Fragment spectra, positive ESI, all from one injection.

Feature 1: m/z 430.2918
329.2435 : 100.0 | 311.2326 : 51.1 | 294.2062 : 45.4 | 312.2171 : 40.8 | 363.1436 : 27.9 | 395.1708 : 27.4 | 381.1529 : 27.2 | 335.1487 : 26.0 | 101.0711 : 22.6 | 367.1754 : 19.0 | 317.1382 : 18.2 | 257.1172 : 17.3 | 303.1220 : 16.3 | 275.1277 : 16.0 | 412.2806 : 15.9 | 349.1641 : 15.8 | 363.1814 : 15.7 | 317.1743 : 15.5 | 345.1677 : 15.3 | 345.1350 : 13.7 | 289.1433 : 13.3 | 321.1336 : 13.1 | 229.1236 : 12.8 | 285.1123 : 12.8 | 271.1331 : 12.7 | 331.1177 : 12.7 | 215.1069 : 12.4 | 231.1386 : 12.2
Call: Ion formula probably C21H40N3O6+. Retention 7.0 min.

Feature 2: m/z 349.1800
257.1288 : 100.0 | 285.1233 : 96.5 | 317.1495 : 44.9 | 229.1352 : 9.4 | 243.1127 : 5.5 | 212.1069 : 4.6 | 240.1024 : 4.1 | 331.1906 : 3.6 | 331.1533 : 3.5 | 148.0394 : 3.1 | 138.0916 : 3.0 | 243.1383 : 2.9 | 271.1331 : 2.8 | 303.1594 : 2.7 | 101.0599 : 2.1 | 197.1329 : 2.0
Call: Likely metal adduct ion. Retention 7.0 min.

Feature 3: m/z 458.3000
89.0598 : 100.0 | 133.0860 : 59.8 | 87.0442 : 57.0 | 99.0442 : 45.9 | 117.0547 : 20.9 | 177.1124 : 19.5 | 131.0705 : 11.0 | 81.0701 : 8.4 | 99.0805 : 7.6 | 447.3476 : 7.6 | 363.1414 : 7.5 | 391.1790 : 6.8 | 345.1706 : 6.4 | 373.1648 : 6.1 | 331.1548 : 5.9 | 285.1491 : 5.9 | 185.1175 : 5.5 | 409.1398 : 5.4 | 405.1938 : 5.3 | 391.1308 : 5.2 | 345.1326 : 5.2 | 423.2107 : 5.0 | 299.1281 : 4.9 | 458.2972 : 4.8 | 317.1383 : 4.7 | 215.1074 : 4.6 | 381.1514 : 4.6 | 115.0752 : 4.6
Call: By mass alone: 133.0860 C6H13O3+, 131.0705 C6H11O3+, 117.0547 C5H9O3+, 99.0805 C6H11O+, 99.0442 C5H7O2+, 89.0598 C4H9O2+, 87.0442 C4H7O2+, 81.0701 C6H9+. Often a marker: 133.0860 (polyethylene glycol unit), 89.0598 (polyethylene glycol unit); isomers are possible. Retention 7.0 min.

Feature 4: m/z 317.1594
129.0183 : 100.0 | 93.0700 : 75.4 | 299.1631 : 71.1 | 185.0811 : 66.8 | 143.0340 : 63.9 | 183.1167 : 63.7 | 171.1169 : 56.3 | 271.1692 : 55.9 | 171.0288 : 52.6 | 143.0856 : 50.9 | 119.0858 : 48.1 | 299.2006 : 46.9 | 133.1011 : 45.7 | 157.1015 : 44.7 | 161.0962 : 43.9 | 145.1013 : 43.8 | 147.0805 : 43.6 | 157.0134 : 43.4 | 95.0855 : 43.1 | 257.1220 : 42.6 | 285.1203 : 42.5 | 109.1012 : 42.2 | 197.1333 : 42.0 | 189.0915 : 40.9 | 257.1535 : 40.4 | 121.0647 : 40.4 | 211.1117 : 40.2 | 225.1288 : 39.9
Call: Ion formula probably C15H25O7+. Retention 7.1 min.
Peak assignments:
m/z 93.0700 C7H9+
m/z 95.0855 C7H11+
m/z 109.1012 C8H13+
m/z 119.0858 C9H11+
m/z 121.0647 C8H9O+
m/z 129.0183 C5H5O4+
m/z 133.1011 C10H13+
m/z 143.0340 C6H7O4+
m/z 143.0856 C11H11+
m/z 145.1013 C11H13+
m/z 147.0805 C10H11O+
m/z 157.0134 C6H5O5+
m/z 157.1015 C12H13+
m/z 161.0962 C11H13O+
m/z 171.0288 C7H7O5+
m/z 171.1169 C13H15+
m/z 183.1167 C14H15+
m/z 185.0811 C9H13O4+
m/z 189.0915 C12H13O2+

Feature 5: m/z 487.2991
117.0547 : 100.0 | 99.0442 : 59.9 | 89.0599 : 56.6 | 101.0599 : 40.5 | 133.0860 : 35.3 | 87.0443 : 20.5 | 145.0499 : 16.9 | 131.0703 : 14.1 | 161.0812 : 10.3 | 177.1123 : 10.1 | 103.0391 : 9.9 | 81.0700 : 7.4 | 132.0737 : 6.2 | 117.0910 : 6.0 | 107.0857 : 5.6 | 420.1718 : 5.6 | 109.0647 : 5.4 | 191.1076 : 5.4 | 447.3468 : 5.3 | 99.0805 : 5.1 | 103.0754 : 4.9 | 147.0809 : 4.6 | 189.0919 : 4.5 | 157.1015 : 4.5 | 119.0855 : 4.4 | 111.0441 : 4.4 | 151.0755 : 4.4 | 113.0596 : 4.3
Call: By mass alone: 161.0812 C7H13O4+, 145.0499 C6H9O4+, 133.0860 C6H13O3+, 131.0703 C6H11O3+, 117.0910 C6H13O2+, 117.0547 C5H9O3+, 109.0647 C7H9O+, 107.0857 C8H11+, 103.0391 C4H7O3+, 101.0599 C5H9O2+, 99.0805 C6H11O+, 99.0442 C5H7O2+, 89.0599 C4H9O2+, 87.0443 C4H7O2+, 81.0700 C6H9+. Often a marker: 133.0860 (polyethylene glycol unit), 89.0599 (polyethylene glycol unit); isomers are possible. Retention 7.1 min.

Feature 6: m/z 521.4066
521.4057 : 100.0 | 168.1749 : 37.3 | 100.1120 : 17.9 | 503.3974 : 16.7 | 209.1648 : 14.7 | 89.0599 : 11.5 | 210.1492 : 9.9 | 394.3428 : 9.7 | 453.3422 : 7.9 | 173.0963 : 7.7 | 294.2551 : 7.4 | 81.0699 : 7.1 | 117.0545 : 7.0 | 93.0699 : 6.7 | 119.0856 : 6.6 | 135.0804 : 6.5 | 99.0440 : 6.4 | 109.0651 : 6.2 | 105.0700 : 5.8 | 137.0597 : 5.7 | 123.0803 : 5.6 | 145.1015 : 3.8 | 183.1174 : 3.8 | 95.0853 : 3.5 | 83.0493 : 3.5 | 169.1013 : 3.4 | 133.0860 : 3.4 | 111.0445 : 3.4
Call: Likely formula C29H52N4O4 ([M+H]+, ion C29H53N4O4+). Retention 7.1 min.
Peak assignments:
m/z 81.0699 C6H9+
m/z 83.0493 C5H7O+
m/z 93.0699 C7H9+
m/z 95.0853 C7H11+
m/z 99.0440 C5H7O2+
m/z 100.1120 C6H14N+
m/z 105.0700 C8H9+
m/z 109.0651 C7H9O+
m/z 111.0445 C6H7O2+
m/z 117.0545 C5H9O3+
m/z 119.0856 C9H11+
m/z 123.0803 C8H11O+
m/z 135.0804 C9H11O+
m/z 137.0597 C8H9O2+
m/z 145.1015 C11H13+
m/z 168.1749 C11H22N+
m/z 169.1013 C13H13+
m/z 173.0963 C12H13O+
m/z 183.1174 C14H15+
m/z 209.1648 C12H21N2O+
m/z 210.1492 C12H20NO2+
m/z 294.2551 C17H32N3O+
m/z 394.3428 C23H44N3O2+
m/z 503.3974 C29H51N4O3+
m/z 521.4057 C29H53N4O4+ (precursor)

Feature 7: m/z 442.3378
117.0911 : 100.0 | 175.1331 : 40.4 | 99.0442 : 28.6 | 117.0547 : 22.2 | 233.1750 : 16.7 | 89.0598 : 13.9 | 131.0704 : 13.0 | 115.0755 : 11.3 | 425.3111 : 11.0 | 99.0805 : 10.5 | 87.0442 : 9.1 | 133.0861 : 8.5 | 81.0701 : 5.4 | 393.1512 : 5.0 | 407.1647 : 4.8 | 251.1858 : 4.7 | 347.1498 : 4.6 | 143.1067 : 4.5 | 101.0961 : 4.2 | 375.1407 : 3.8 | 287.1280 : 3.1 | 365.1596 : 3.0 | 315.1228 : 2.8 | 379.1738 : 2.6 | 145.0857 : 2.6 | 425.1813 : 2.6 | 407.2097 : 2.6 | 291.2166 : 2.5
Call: Tentatively PPG (7), CC(O)COC(C)COC(C)COC(C)COC(C)COC(C)COC(C)CO or a related isomer (C21H44O8, [M+NH4]+). Retention 7.1 min.
Peak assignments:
m/z 81.0701 C6H9+
m/z 87.0442 C4H7O2+
m/z 89.0598 C4H9O2+
m/z 99.0442 C5H7O2+
m/z 99.0805 C6H11O+
m/z 101.0961 C6H13O+
m/z 115.0755 C6H11O2+
m/z 117.0547 C5H9O3+
m/z 117.0911 C6H13O2+
m/z 131.0704 C6H11O3+
m/z 133.0861 C6H13O3+
m/z 143.1067 C8H15O2+
m/z 175.1331 C9H19O3+
m/z 233.1750 C12H25O4+
m/z 251.1858 C12H27O5+
m/z 425.3111 C21H45O8+
Possible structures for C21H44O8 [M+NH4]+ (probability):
0.08 PPG (7), CC(O)COC(C)COC(C)COC(C)COC(C)COC(C)COC(C)CO
0.03 OCCCOCCCOCCCOCCCOCCCOCCCOCCCO
0.89 other

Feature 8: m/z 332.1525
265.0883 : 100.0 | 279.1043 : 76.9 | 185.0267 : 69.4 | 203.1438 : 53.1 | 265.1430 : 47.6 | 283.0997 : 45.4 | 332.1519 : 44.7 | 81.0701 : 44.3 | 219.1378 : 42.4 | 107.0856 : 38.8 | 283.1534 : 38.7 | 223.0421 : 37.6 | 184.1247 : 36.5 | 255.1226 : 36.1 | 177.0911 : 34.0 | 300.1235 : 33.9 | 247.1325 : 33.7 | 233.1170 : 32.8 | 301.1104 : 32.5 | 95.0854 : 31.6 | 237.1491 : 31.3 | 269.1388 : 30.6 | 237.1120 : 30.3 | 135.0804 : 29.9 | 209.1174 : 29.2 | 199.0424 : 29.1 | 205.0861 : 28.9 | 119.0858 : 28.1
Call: Reads as calcium adduct ion (CaC15H24N4O2+). Retention 7.1 min.

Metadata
Source given for the study: environmental samples
Instrument: Q Exactive
Study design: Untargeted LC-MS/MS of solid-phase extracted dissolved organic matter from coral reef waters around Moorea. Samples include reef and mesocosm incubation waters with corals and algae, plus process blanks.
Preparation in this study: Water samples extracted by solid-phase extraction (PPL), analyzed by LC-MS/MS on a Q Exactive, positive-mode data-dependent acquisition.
Setting: coral reef, Moorea
Extract: solid-phase extraction (PPL)
Material: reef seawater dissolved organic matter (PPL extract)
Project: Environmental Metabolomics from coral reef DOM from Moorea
